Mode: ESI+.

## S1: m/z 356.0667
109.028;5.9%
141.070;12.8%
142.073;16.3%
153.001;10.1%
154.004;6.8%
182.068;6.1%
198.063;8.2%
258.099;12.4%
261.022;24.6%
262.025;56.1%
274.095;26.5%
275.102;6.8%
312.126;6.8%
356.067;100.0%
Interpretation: Probably not a sample metabolite as such: calcium adduct ion, CaC10H21N2O7Cl+. Elutes at 2.4 min.

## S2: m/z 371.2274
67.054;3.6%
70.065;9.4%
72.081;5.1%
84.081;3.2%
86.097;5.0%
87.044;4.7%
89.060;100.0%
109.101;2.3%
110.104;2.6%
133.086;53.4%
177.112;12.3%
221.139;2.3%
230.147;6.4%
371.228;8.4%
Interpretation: [M+H]+ of C16H34O9, probably Octaethylene glycol, OCCOCCOCCOCCOCCOCCOCCOCCO. Likely class: Organooxygen compounds. Elutes at 2.2 min.
Possible structures for C16H34O9 [M+H]+ (probability): 0.89 Octaethylene glycol, OCCOCCOCCOCCOCCOCCOCCOCCO | 0.11 not listed
Annotated peaks: 371.228: precursor | 177.112: C8H17O4+ (piece *CCOCCOCCOCCO) | 133.086: C6H13O3+ (piece *CCOCCOCCO) | 89.060: C4H9O2+ (piece *CCOCCO) | 87.044: C4H7O2+

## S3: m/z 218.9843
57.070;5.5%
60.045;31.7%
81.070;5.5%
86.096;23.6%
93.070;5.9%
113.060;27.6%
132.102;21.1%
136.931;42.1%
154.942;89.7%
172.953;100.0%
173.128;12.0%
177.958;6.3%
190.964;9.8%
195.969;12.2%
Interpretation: Formula: undetermined. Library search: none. Elutes at 0.6 min.

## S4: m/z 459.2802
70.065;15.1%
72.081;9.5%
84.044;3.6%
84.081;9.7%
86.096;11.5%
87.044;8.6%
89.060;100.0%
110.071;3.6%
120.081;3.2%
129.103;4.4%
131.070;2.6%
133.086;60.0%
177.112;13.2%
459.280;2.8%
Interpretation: By mass alone: 133.086 C6H13O3+, 89.060 C4H9O2+, 87.044 C4H7O2+, 86.096 C5H12N+, 84.081 C5H10N+, 72.081 C4H10N+, 70.065 C4H8N+. Possible markers: 133.086 (polyethylene glycol unit), 89.060 (polyethylene glycol unit), 70.065 (proline immonium). Formula: undetermined. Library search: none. Elutes at 2.3 min.

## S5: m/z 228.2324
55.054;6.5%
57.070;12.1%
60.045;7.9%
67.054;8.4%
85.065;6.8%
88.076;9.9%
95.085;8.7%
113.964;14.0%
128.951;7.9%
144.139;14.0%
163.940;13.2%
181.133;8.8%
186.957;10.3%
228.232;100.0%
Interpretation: Best ion formula, uncertain: C14H30NO+. Elutes at 2.1 min.
Possible structures for C14H29NO [M+H]+ (probability): 0.28 Tetradecanamide, CCCCCCCCCCCCCC(N)=O | 0.72 not listed
Annotated peaks: 228.232: precursor | 144.139: C8H18NO+ (loss of C6H12) | 95.085: C7H11+ | 88.076: C4H10NO+ | 85.065: C5H9O+ | 67.054: C5H7+ | 60.045: C2H6NO+ | 57.070: C4H9+ | 55.054: C4H7+

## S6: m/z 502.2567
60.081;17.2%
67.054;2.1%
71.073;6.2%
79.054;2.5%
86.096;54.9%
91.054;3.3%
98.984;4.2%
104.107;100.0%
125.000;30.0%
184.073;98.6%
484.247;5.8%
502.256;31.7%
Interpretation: C24H41NO8P+; most likely C24H40NO8P as [M+H]+. No structure assigned. Likely class: Glycerophospholipids. Elutes at 2.5 min.
Annotated peaks: 502.256: precursor | 484.247: C24H39NO7P+ (loss of H2O) | 184.073: C5H15NO4P+ | 125.000: C2H6O4P+ | 104.107: C5H14NO+ | 98.984: H4O4P+ | 86.096: C5H12N+ | 60.081: C3H10N+

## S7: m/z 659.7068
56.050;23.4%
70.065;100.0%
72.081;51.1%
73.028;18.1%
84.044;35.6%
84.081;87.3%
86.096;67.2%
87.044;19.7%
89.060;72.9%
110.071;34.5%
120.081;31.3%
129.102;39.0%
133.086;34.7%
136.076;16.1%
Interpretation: By mass alone: 136.076 C8H10NO+, 133.086 C6H13O3+, 129.102 C6H13N2O+, 120.081 C8H10N+, 110.071 C5H8N3+, 89.060 C4H9O2+, 87.044 C4H7O2+, 86.096 C5H12N+, 84.081 C5H10N+, 84.044 C4H6NO+, 73.028 C3H5O2+, 72.081 C4H10N+, 70.065 C4H8N+, 56.050 C3H6N+. Possible markers: 136.076 (tyrosine immonium), 133.086 (polyethylene glycol unit), 120.081 (phenylalanine immonium). Formula: undetermined. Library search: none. Elutes at 2.5 min.

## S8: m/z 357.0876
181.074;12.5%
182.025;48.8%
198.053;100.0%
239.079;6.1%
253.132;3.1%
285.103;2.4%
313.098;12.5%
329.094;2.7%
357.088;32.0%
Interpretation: [M+Na]+ of C16H18N2O4S; probably Penicillin G, CC1(C)SC2C(NC(=O)Cc3ccccc3)C(=O)N2C1C(=O)O or a near isomer. Likely class: Peptidomimetics. Elutes at 2.5 min.
Possible structures for C16H18N2O4S [M+Na]+ (probability): 0.89 Penicillin G, CC1(C)SC2C(NC(=O)Cc3ccccc3)C(=O)N2C1C(=O)O | 0.11 not listed
Annotated peaks: 357.088: precursor | 313.098: C15H18N2NaO2S+ (loss of CO2) | 239.079: C12H12N2NaO2+ | 198.053: C10H9NNaO2+ | 181.074: C10H10N2Na+

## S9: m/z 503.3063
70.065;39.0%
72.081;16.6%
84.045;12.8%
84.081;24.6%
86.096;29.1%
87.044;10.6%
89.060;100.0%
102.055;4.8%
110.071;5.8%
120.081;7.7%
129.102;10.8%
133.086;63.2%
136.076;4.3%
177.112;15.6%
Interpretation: By mass alone: 133.086 C6H13O3+, 129.102 C6H13N2O+, 120.081 C8H10N+, 110.071 C5H8N3+, 89.060 C4H9O2+, 87.044 C4H7O2+, 86.096 C5H12N+, 84.081 C5H10N+, 84.045 C4H6NO+, 72.081 C4H10N+, 70.065 C4H8N+. Possible markers: 133.086 (polyethylene glycol unit), 89.060 (polyethylene glycol unit), 86.096 (leucine or isoleucine immonium). Formula: undetermined. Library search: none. Elutes at 2.3 min.

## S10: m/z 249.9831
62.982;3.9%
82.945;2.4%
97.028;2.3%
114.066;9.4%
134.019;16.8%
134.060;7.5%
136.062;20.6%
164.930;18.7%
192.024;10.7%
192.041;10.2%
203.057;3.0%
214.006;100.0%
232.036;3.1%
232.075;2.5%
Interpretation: Losses from the precursor: HCl to 214.006. Formula: undetermined. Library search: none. Elutes at 0.4 min.

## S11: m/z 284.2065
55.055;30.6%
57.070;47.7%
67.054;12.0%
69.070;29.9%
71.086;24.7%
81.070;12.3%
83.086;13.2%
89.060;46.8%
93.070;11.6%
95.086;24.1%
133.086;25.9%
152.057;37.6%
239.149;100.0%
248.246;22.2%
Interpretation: Best ion formula, uncertain: C12H30NO6+. The call may need more than this one scan. Elutes at 0.8 min.
Possible structures for C12H26O6 [M+NH4]+ (probability): 0.43 3,6,9,12,15-Pentaoxaheptadecan-1-ol, CCOCCOCCOCCOCCOCCO | 0.57 not listed
Annotated peaks: 239.149: C10H23O6+ (loss of C2H7N) | 133.086: C6H13O3+ | 95.086: C7H11+ | 93.070: C7H9+ | 89.060: C4H9O2+ | 83.086: C6H11+ | 81.070: C6H9+ | 71.086: C5H11+ | 69.070: C5H9+ | 67.054: C5H7+ | 57.070: C4H9+ | 55.055: C4H7+

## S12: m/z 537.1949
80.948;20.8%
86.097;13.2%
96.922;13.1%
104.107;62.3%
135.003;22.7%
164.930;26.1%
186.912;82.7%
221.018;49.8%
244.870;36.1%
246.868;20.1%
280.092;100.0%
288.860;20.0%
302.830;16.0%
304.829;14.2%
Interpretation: The ion is C16H40N2NaO12P2+. This ion alone may not settle the call. Much of the strong signal is not assigned to this ion. Elutes at 0.3 min.

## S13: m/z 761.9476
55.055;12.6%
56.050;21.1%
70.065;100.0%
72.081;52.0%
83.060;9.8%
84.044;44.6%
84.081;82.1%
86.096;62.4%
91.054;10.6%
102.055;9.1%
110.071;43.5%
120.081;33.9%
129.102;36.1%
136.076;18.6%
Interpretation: By mass alone: 136.076 C8H10NO+, 129.102 C6H13N2O+, 120.081 C8H10N+, 110.071 C5H8N3+, 102.055 C4H8NO2+, 91.054 C7H7+, 86.096 C5H12N+, 84.081 C5H10N+, 84.044 C4H6NO+, 83.060 C4H7N2+, 72.081 C4H10N+, 70.065 C4H8N+, 56.050 C3H6N+, 55.055 C4H7+. Possible markers: 136.076 (tyrosine immonium), 120.081 (phenylalanine immonium), 110.071 (histidine immonium). Formula: undetermined. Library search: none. Elutes at 2.5 min.

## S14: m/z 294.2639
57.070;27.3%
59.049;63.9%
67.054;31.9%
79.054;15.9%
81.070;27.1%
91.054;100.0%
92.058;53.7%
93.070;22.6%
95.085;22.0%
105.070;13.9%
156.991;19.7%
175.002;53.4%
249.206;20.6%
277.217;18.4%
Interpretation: C15H36NO4+; most likely C15H32O4 as [M+NH4]+. No structure assigned. Likely class: Organooxygen compounds. Elutes at 2.7 min.
Possible structures for C15H32O4 [M+NH4]+ (probability): 0.18 1-[2-[2-(2-ethoxypropoxy)propoxy]propoxy]butane, CCCCOCC(C)OCC(C)OCC(C)OCC | 0.82 not listed
Annotated peaks: 249.206: C13H29O4+ (loss of C2H7N) | 105.070: C8H9+ | 95.085: C7H11+ | 93.070: C7H9+ | 91.054: C7H7+ | 81.070: C6H9+ | 79.054: C6H7+ | 67.054: C5H7+ | 59.049: C3H7O+ | 57.070: C4H9+

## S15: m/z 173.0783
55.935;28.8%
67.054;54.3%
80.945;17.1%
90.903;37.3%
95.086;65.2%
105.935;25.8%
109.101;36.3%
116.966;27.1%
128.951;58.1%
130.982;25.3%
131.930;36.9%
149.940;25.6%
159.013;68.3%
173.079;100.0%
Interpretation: Formula: undetermined. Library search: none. Elutes at 0.4 min.

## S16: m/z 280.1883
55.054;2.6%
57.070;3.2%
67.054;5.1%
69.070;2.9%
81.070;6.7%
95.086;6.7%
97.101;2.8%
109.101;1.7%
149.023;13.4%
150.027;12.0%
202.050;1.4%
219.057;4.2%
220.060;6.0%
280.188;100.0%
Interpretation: The ion is C14H27NNaO3+. This ion alone may not settle the call. Elutes at 2.8 min.

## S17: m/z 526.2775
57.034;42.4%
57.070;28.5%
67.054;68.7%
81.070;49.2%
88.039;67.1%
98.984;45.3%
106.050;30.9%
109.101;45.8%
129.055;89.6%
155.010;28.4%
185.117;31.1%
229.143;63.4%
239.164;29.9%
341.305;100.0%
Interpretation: Tentative formulas, best first: C23H45NO10P+ (100% of fragment height); C28H41NNaO7+ (100% of fragment height). Under C23H45NO10P+: fragments: 341.305 C21H41O3+, 239.164 C14H23O3+, 229.143 C12H21O4+, 185.117 C10H17O3+, 155.010 C3H8O5P+, 129.055 C6H9O3+, 109.101 C8H13+, 106.050 C3H8NO3+, 98.984 H4O4P+, 88.039 C3H6NO2+, 81.070 C6H9+, 67.054 C5H7+, 57.070 C4H9+, 57.034 C3H5O+. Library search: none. Elutes at 2.8 min.

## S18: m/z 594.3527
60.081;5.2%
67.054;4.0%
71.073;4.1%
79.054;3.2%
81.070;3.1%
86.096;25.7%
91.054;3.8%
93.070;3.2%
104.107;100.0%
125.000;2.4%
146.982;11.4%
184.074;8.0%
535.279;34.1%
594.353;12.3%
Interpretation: Tentatively the lipid LPC 22:4 (C30H54NO7P, [M+Na]+). Elutes at 3.0 min.
Annotated peaks: 594.353: precursor | 535.279: C27H45NaO7P+ (loss of C3H9N) | 146.982: C2H5NaO4P+ | 104.107: C5H14NO+ | 86.096: C5H12N+ | 67.054: C5H7+ | 60.081: C3H10N+

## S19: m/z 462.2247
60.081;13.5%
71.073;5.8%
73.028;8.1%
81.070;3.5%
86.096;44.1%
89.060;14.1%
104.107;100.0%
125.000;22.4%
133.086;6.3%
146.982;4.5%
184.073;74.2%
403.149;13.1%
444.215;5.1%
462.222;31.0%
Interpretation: By mass alone: 133.086 C6H13O3+, 104.107 C5H14NO+, 89.060 C4H9O2+, 86.096 C5H12N+, 73.028 C3H5O2+, 60.081 C3H10N+. Possible markers: 104.107 (choline). Formula: undetermined. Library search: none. Elutes at 2.4 min.

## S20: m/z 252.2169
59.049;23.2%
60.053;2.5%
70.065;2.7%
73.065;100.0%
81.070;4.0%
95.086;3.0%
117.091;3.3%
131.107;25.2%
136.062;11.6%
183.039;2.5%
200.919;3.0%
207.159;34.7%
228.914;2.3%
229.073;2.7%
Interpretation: C12H30NO4+; most likely C12H26O4 as [M+NH4]+. No structure assigned. Likely class: Organooxygen compounds. Elutes at 2.4 min.
Possible structures for C12H26O4 [M+NH4]+ (probability): 0.38 2-[2-(2-ethoxypropoxy)propoxy]-1-methoxypropane, CCOC(C)COC(C)COC(C)COC | 0.17 1-ethoxy-2-[2-(2-methoxypropoxy)propoxy]propane, CCOCC(C)OCC(C)OCC(C)OC | 0.45 not listed
Annotated peaks: 207.159: C10H23O4+ (loss of C2H7N) | 131.107: C7H15O2+ | 81.070: C6H9+ | 73.065: C4H9O+ | 59.049: C3H7O+

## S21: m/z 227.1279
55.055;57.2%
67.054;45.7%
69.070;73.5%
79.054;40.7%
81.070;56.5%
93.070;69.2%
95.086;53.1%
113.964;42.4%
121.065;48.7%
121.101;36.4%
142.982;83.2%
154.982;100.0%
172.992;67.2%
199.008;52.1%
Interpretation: Best ion formula, uncertain: C12H19O4+. Elutes at 2.0 min.
Annotated peaks: 121.101: C9H13+ | 121.065: C8H9O+ | 95.086: C7H11+ | 93.070: C7H9+ | 81.070: C6H9+ | 79.054: C6H7+ | 69.070: C5H9+ | 67.054: C5H7+ | 55.055: C4H7+

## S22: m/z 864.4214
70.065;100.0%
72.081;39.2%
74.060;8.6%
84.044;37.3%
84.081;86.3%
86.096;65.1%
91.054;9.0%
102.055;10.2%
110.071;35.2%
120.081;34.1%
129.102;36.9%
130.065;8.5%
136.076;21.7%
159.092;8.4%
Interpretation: By mass alone: 159.092 C10H11N2+, 136.076 C8H10NO+, 130.065 C9H8N+, 129.102 C6H13N2O+, 120.081 C8H10N+, 110.071 C5H8N3+, 102.055 C4H8NO2+, 91.054 C7H7+, 86.096 C5H12N+, 84.081 C5H10N+, 84.044 C4H6NO+, 74.060 C3H8NO+, 72.081 C4H10N+, 70.065 C4H8N+. Possible markers: 136.076 (tyrosine immonium), 120.081 (phenylalanine immonium), 110.071 (histidine immonium). Formula: undetermined. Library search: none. Elutes at 2.6 min.

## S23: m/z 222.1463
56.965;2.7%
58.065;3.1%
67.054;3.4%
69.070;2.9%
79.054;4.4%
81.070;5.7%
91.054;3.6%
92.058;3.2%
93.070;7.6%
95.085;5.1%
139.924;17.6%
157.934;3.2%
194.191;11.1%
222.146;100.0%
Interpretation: The ion is C11H21NNaO2+. This ion alone may not settle the call. Elutes at 2.6 min.

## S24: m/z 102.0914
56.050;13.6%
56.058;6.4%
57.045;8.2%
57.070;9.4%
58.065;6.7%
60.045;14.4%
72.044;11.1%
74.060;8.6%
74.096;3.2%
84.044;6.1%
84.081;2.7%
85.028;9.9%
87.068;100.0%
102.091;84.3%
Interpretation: Best ion formula, uncertain: C5H12NO+. Elutes at 0.2 min.
Annotated peaks: 102.091: precursor | 74.060: C3H8NO+ (loss of C2H4) | 72.044: C3H6NO+ (loss of C2H6) | 60.045: C2H6NO+ (loss of C3H6) | 58.065: C3H8N+ (loss of C2H4O) | 57.070: C4H9+ (loss of CH3NO) | 56.050: C3H6N+ (loss of C2H6O)

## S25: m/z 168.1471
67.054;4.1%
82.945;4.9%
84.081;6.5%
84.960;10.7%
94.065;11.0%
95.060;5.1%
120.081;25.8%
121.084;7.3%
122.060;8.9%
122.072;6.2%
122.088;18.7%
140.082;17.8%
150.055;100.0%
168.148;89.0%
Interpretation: The ion is C7H19N3Na+. This ion alone may not settle the call. Much of the strong signal is not assigned to this ion. Elutes at 0.3 min.

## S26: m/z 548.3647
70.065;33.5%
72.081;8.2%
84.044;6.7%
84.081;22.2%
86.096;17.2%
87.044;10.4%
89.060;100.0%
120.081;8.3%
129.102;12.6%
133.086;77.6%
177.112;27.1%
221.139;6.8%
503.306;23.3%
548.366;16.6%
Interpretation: Best ion formula, uncertain: C24H54NO12+. Elutes at 2.3 min.
Annotated peaks: 548.366: precursor | 503.306: C22H47O12+ (loss of C2H7N) | 221.139: C10H21O5+ | 177.112: C8H17O4+ | 133.086: C6H13O3+ | 120.081: C8H10N+ | 89.060: C4H9O2+ | 87.044: C4H7O2+ | 86.096: C5H12N+ | 84.081: C5H10N+ | 84.044: C4H6NO+ | 72.081: C4H10N+ | 70.065: C4H8N+

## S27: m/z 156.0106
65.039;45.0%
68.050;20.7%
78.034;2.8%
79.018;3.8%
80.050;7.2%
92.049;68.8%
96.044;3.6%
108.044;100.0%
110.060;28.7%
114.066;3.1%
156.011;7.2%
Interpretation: By mass alone: 108.044 C6H6NO+, 92.049 C6H6N+, 80.050 C5H6N+, 68.050 C4H6N+, 65.039 C5H5+. Formula: undetermined. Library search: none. Elutes at 2.4 min.

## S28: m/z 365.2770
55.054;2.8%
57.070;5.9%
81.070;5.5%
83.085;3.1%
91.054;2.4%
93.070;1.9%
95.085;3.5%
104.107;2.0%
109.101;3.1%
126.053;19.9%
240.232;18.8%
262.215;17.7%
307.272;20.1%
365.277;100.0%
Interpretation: [M+Na]+ of C19H38N2O3; probably Lauramidopropyl betaine, CCCCCCCCCCCC(=O)NCCC[N+](C)(C)CC(=O)[O-] or a near isomer. Likely class: Carboxylic acids and derivatives. Elutes at 2.7 min.
Possible structures for C19H38N2O3 [M+Na]+ (probability): 0.84 Lauramidopropyl betaine, CCCCCCCCCCCC(=O)NCCC[N+](C)(C)CC(=O)[O-] | 0.16 not listed
Annotated peaks: 365.277: precursor | 307.272: C17H36N2NaO+ (loss of C2H2O2) | 262.215: C15H29NNaO+ | 240.232: C15H30NO+ | 126.053: C4H9NNaO2+ | 109.101: C8H13+ | 104.107: C5H14NO+ | 95.085: C7H11+ | 93.070: C7H9+ | 91.054: C7H7+ | 83.085: C6H11+ | 81.070: C6H9+ | 57.070: C4H9+ | 55.054: C4H7+

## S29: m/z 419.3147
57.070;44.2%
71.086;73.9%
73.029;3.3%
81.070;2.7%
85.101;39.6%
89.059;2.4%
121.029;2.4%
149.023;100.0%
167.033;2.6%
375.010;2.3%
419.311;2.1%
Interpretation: Tentative formulas, best first: C26H43O4+ (89% of fragment height). Under C26H43O4+: peaks explained: 149.023 C8H5O3+, 85.101 C6H13+, 71.086 C5H11+, 57.070 C4H9+. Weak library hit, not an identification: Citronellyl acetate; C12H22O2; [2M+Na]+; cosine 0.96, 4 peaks. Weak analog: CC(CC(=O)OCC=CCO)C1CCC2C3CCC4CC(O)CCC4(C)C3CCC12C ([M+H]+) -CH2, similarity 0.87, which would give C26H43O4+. Elutes at 2.5 min.

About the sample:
Source: Mus musculus
Mass spectrometer: Q Exactive
Preparation in this study: Aqueous and organic tissue extracts mixed; Q Exactive, positive mode, data-dependent MS2.
Sample: material: oesophagus tissue; extract: aqueous and organic extracts mixed; method: Q Exactive, positive mode, ddMS2
Study: Mice GIMap Oesophagus Positive
